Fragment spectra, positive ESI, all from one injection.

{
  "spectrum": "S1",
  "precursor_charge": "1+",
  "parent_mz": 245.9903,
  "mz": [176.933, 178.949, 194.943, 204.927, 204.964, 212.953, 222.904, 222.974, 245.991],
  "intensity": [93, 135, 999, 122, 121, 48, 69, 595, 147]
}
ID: Reads as inorganic or metal-containing ion. Confidence 0.80. RT 1.5 min.

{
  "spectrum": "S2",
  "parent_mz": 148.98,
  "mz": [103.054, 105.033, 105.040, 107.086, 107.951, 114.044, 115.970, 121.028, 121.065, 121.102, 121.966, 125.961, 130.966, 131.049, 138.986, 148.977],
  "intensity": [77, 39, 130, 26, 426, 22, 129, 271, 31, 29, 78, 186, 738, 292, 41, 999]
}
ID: Reads as inorganic or metal-containing ion. This scan alone may not settle the call. Confidence 0.78. RT 1.5 min.

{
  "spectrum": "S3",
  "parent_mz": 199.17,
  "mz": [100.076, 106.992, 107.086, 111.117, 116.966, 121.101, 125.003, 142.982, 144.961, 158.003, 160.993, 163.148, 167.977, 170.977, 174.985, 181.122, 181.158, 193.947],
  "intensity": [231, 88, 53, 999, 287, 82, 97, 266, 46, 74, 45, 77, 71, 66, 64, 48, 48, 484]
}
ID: Fragments with one fitting formula: 111.117 C8H15+. RT 1.6 min.

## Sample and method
Mass spectrometer: qExactive
Study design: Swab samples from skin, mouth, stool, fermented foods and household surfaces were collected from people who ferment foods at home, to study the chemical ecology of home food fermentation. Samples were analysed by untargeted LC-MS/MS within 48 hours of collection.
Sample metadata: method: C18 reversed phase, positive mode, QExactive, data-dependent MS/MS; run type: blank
Study: Fermentation Festival Samples GNPS
Repository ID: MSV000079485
